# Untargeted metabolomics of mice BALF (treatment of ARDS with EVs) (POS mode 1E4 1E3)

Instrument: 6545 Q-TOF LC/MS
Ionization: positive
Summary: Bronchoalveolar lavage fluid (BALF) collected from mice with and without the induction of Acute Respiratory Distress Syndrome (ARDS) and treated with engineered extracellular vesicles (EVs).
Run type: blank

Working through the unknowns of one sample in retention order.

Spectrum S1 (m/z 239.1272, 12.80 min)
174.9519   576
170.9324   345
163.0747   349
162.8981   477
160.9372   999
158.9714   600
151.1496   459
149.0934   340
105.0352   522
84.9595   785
Not annotated.

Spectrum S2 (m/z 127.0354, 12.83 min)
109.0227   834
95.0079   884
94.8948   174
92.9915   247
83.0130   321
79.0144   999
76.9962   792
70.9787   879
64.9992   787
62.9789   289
Likely magnesium adduct ion: MgC3H7N2O2+.

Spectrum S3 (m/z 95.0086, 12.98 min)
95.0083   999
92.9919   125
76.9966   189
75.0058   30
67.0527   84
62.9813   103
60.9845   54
Losses from the precursor: H2O to 76.9966, CH4O to 62.9813.

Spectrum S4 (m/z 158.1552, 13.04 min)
158.1550   999 <C9H20NO+ precursor>
123.9407   83
116.1065   48 <C6H14NO+ (C3H6 lost)>
102.0922   858 <C5H12NO+ (C4H8 lost)>
96.9381   39
84.9592   38
74.0613   46 <C3H8NO+ (C6H12 lost)>
57.0692   462 <C4H9+>
55.0533   36 <C4H7+>
Ion C9H20NO+, likely [M+H]+ of C9H19NO; structure open. This scan alone may not settle the call.
Candidates for C9H19NO [M+H]+, with the chance of each: N,N-dibutylformamide, CCCCN(C=O)CCCC: 31%; not listed: 69%

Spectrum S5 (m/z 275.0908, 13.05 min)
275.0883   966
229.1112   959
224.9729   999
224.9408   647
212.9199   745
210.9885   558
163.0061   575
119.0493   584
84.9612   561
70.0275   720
No confident match or formula.

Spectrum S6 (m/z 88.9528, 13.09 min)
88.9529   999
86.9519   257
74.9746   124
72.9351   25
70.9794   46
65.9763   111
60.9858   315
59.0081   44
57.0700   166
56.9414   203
Likely inorganic or metal-containing ion.

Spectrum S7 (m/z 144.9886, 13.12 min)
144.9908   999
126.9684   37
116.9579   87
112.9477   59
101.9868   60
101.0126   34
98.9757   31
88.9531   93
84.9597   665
Likely inorganic or metal-containing ion.

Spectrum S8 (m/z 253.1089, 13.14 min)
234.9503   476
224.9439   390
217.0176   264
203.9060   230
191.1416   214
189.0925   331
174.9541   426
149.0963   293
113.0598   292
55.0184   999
Losses from the precursor: CH2O2 + H2O to 189.0925.

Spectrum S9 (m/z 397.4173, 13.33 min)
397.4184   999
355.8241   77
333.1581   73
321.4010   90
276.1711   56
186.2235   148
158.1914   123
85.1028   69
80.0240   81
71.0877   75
Unassigned.

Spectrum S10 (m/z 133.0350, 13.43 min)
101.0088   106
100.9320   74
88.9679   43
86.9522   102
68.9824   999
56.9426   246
Likely magnesium adduct ion: MgC3H9O4+.

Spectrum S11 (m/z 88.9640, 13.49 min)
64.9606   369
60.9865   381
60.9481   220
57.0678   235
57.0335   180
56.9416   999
Likely inorganic or metal-containing ion.

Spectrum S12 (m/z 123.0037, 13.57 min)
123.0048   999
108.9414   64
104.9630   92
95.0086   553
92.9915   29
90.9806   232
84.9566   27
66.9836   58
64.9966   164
Likely inorganic or metal-containing ion. This scan alone may not settle the call.

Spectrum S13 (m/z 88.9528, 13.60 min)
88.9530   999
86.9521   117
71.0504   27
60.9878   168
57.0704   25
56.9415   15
Likely inorganic or metal-containing ion. This scan alone may not settle the call.

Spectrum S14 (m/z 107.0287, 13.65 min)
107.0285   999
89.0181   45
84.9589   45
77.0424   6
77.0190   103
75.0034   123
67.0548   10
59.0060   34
Losses from the precursor: H2O to 89.0181, CH2O to 77.0190.

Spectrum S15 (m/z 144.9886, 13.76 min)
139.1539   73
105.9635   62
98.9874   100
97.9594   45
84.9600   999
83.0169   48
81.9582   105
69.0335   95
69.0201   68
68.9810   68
Likely inorganic or metal-containing ion.

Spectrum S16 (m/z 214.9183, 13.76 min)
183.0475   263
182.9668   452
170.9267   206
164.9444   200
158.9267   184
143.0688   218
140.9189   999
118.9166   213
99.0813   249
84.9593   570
Losses from the precursor: CO2 to 170.9267.

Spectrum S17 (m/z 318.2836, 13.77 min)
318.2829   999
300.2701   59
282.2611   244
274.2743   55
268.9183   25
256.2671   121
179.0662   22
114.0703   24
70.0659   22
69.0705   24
Losses from the precursor: H2O to 300.2701, 2 H2O to 282.2611.

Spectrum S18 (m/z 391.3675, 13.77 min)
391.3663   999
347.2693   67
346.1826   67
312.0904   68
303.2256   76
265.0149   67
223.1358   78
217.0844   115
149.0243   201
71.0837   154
Best ion formula, uncertain: C23H48N2NaO+. This ion alone may not settle the call.

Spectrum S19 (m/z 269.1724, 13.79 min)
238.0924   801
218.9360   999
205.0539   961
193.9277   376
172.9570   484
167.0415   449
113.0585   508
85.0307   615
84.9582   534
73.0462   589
Unassigned.

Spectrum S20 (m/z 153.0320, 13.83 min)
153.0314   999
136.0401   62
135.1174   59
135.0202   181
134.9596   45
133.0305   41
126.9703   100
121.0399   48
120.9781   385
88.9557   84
Losses from the precursor: H2O to 135.0202.

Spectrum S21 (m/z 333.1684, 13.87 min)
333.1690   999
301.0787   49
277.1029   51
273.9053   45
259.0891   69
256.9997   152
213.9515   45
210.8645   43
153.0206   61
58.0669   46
Best ion formula, uncertain: C17H26NaO5+. This scan alone may not settle the call.

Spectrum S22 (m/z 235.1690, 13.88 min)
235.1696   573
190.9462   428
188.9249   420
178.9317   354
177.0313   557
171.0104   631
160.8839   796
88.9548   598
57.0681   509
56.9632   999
Best ion formula, uncertain: C15H23O2+. May be an in-source fragment. Much of the strong signal is not assigned to this ion.

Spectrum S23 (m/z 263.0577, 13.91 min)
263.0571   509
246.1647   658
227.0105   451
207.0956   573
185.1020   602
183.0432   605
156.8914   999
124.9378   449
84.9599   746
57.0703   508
Unassigned.

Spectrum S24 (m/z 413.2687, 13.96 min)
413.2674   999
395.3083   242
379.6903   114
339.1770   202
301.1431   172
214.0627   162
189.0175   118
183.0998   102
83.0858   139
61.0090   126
Best ion formula, uncertain: C24H38NaO4+. This scan alone may not settle the call.

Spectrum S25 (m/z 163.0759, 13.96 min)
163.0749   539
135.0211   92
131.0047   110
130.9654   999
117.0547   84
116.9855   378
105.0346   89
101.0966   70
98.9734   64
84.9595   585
The ion is C10H11O2+. This scan alone may not settle the call. Much of the strong signal is not assigned to this ion.

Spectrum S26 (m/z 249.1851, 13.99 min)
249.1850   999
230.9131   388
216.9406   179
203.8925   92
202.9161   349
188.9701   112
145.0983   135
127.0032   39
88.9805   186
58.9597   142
The ion is C14H26NaO2+. This ion alone may not settle the call. Much of the strong signal is not assigned to this ion.

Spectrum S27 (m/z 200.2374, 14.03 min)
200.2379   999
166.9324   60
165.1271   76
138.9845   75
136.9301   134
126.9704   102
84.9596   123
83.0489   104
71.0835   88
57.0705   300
The ion is C13H30N+. This scan alone may not settle the call.

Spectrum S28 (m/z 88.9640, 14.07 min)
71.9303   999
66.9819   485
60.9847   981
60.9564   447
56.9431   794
Likely inorganic or metal-containing ion.

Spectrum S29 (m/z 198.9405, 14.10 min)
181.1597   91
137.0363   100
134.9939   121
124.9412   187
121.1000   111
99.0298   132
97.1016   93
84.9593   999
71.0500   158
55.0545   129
No annotation.

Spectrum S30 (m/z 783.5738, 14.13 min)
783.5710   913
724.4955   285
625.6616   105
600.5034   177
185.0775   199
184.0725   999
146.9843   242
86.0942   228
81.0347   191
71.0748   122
Probably PC 36:4, C44H80NO8P, as [M+H]+. What was isolated is the M+1 isotope of that ion.

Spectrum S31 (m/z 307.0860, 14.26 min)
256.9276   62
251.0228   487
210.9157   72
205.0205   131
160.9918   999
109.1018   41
Losses from the precursor: C4H8 to 251.0228. Ranked ion formulas (unconfirmed): C13H15N4O3S+ (58% of fragment height).

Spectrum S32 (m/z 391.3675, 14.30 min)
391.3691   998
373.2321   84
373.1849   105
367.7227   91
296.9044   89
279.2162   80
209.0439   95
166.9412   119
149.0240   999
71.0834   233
The ion is C23H48N2NaO+. This ion alone may not settle the call.

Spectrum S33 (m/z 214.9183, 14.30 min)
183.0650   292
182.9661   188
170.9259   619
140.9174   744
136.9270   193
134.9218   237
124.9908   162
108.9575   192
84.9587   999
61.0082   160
Losses from the precursor: C2H2O3 to 140.9174.

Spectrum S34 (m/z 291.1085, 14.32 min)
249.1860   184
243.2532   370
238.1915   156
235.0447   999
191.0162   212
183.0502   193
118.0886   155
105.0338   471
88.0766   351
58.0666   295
Losses from the precursor: C4H8 to 235.0447.
